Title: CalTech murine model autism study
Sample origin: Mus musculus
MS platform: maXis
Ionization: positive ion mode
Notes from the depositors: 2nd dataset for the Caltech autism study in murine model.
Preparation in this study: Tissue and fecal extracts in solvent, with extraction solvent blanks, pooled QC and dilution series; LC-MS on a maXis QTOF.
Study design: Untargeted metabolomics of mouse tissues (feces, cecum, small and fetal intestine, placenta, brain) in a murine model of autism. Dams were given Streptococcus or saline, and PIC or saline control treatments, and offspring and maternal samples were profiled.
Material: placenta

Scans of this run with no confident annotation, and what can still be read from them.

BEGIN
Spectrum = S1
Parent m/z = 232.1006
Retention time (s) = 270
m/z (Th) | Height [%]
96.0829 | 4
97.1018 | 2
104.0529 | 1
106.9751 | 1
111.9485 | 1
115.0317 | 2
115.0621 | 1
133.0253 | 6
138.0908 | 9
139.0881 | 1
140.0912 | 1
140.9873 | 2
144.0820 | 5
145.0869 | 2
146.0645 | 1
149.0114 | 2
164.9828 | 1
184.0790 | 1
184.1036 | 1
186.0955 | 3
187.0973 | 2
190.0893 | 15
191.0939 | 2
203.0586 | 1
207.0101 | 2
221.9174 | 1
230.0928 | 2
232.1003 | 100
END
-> Ion formula probably C10H18NO3S+. This scan alone may not settle the call.

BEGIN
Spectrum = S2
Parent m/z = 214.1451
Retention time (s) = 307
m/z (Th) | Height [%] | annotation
86.0983 | 2 | 
94.0655 | 2 | C6H8N+
101.0601 | 2 | C5H9O2+
108.0826 | 3 | 
115.0516 | 2 | 
126.1284 | 10 | C8H16N+
127.1304 | 3 | 
137.1008 | 2 | 
143.9953 | 3 | 
146.9279 | 1 | 
149.9396 | 2 | 
150.1301 | 6 | 
154.1220 | 3 | 
155.1051 | 3 | 
167.0181 | 2 | 
168.1387 | 42 | C10H18NO+
169.0919 | 1 | 
169.1401 | 4 | 
172.1333 | 15 | C9H18NO2+
172.9570 | 2 | 
173.1265 | 2 | 
214.1448 | 100 | C11H20NO3+ precursor
END
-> Ion C11H20NO3+, likely [M+H]+ of C11H19NO3; structure open. This scan alone may not settle the call.

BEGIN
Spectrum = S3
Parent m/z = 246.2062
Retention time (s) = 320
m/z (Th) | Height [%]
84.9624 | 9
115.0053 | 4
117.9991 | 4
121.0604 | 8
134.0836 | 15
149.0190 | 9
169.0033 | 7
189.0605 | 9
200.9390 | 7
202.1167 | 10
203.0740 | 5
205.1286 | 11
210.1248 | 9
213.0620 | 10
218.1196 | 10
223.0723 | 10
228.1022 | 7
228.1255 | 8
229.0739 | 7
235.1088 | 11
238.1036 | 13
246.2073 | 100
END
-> Ion formula probably C13H28NO3+. This scan alone may not settle the call.
